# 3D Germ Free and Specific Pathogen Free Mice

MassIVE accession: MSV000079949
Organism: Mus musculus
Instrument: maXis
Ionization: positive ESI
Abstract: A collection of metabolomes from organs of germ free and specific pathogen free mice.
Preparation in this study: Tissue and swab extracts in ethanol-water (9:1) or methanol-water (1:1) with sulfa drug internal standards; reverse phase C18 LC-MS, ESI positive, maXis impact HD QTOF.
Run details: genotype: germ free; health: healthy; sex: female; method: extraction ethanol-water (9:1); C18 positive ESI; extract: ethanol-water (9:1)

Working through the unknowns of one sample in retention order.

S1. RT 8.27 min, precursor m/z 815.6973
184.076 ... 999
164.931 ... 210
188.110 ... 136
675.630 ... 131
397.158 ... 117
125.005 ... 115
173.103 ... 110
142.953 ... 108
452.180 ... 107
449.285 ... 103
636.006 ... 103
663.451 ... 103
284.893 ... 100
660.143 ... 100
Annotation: Probably SM 42:1;O2, C47H95N2O6P, as [M+H]+.

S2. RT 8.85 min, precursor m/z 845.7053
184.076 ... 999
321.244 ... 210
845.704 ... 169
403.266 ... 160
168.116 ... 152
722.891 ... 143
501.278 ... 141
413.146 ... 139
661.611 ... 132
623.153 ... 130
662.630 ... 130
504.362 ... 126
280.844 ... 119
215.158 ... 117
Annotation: Best ion formula, uncertain: C48H98N2O7P+. This scan alone may not settle the call.

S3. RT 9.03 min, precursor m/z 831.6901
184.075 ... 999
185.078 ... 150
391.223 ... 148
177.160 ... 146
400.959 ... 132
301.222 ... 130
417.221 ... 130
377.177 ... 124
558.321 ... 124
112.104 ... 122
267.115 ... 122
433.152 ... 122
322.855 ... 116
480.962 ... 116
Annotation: Best ion formula, uncertain: C47H96N2O7P+. This scan alone may not settle the call.

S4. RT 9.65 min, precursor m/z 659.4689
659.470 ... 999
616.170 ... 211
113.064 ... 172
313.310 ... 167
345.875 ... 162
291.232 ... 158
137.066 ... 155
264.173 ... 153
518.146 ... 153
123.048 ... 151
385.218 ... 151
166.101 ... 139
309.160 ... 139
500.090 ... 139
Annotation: Best ion formula, uncertain: C34H68NaO10+. Another ion of the same compound would help confirm this.

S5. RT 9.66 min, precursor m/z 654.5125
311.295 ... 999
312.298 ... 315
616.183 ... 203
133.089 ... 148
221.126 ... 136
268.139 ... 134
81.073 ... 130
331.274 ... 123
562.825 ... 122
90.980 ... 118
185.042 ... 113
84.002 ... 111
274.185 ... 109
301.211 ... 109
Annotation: Best ion formula, uncertain: C34H72NO10+. This scan alone may not settle the call.

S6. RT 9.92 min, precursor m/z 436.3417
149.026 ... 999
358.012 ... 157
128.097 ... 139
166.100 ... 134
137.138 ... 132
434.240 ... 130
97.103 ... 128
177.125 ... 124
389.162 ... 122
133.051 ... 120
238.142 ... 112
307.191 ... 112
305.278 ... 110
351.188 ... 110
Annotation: Best ion formula, uncertain: C26H46NO4+.

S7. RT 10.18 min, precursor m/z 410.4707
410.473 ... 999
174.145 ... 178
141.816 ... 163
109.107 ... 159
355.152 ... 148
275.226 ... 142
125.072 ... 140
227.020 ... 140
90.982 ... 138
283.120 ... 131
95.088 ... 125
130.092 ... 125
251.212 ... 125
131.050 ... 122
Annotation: Best ion formula, uncertain: C28H60N+. This scan alone may not settle the call. Much of the strong signal is not assigned to this ion.

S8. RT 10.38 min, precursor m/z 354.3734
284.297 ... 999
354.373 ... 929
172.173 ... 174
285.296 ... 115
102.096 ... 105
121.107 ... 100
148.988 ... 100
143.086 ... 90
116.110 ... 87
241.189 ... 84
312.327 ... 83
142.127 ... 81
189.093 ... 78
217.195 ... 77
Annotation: Best ion formula, uncertain: C23H48NO+.

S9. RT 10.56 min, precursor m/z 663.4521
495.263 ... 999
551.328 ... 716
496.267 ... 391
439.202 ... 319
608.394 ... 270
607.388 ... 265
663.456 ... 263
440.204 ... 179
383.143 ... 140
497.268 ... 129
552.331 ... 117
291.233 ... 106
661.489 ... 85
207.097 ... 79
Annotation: [M+H]+ of C42H63O4P, probably Tris(2,4-di-tert-butylphenyl)phosphate, CC(C)(C)c1ccc(OP(=O)(Oc2ccc(C(C)(C)C)cc2C(C)(C)C)Oc2ccc(C(C)(C)C)cc2C(C)(C)C)c(C(C)(C)C)c1. Class: Organic phosphoric acids and derivatives. Estimated probability 0.79.
Structure candidates for C42H63O4P [M+H]+, most likely first: Tris(2,4-di-tert-butylphenyl)phosphate, CC(C)(C)c1ccc(OP(=O)(Oc2ccc(C(C)(C)C)cc2C(C)(C)C)Oc2ccc(C(C)(C)C)cc2C(C)(C)C)c(C(C)(C)C)c1 (0.79); other (0.21)
Annotated peaks: 439.202: C26H32O4P+; 495.263: C30H40O4P+; 551.328: C34H48O4P+; 607.388: C38H56O4P+ loss of C4H8; 663.456: C42H64O4P+ precursor

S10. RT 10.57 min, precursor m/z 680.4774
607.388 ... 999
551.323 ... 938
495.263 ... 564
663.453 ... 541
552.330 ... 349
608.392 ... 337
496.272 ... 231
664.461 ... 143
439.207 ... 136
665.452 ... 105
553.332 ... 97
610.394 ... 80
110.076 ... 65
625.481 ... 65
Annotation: [M+NH4]+ of C42H63O4P, probably Tris(2,4-di-tert-butylphenyl)phosphate, CC(C)(C)c1ccc(OP(=O)(Oc2ccc(C(C)(C)C)cc2C(C)(C)C)Oc2ccc(C(C)(C)C)cc2C(C)(C)C)c(C(C)(C)C)c1. Estimated probability 0.72.
Structure candidates for C42H63O4P [M+NH4]+, most likely first: Tris(2,4-di-tert-butylphenyl)phosphate, CC(C)(C)c1ccc(OP(=O)(Oc2ccc(C(C)(C)C)cc2C(C)(C)C)Oc2ccc(C(C)(C)C)cc2C(C)(C)C)c(C(C)(C)C)c1 (0.72); other (0.28)
Annotated peaks: 495.263: C30H40O4P+; 496.272: C30H41O4P+•; 607.388: C38H56O4P+ loss of C4H11N; 663.453: C42H64O4P+ loss of NH3; 664.461: C42H65O4P+•

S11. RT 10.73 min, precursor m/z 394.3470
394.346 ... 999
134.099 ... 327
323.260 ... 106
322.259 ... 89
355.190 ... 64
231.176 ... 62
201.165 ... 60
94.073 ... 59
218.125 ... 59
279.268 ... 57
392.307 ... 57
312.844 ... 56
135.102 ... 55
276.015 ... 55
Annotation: Composition C28H44N+; not identified further. This scan alone may not settle the call.

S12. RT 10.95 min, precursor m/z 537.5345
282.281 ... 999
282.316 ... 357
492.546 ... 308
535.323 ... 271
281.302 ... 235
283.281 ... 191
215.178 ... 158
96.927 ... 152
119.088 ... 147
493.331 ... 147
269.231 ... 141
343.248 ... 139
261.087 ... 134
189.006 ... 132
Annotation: Best ion formula, uncertain: C34H69N2O2+. Much of the strong signal is not assigned to this ion.

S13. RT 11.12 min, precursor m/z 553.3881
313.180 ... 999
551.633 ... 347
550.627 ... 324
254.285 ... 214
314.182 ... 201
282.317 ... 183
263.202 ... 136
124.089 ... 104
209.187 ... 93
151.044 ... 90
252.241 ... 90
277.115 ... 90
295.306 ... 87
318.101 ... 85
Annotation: Best ion formula, uncertain: C33H54NaO5+. This scan alone may not settle the call.

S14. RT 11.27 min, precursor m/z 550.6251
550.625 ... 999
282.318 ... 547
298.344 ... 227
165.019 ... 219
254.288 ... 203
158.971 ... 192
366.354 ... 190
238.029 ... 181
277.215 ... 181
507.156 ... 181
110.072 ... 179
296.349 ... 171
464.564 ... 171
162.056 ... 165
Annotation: Best ion formula, uncertain: C38H80N+. This scan alone may not settle the call. Much of the strong signal is not assigned to this ion.

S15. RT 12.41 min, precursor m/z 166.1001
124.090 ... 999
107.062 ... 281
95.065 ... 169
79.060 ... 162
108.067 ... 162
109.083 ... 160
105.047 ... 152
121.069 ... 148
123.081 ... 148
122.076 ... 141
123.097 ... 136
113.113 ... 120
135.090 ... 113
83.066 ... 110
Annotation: Losses from the precursor: C2H2O to 124.090. Fragments with one fitting formula: 123.081 C8H11O+.

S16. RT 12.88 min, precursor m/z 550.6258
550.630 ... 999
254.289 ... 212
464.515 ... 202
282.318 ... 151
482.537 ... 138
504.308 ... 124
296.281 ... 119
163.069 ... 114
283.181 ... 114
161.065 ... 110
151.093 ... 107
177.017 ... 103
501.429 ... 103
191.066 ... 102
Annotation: Best ion formula, uncertain: C38H80N+. This scan alone may not settle the call.

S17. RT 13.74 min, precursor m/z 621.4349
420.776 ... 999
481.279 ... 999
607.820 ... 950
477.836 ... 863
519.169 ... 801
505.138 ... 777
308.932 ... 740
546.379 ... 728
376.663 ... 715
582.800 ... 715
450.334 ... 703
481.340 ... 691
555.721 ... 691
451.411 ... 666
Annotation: Best ion formula, uncertain: C36H61O8+. Much of the strong signal is not assigned to this ion.
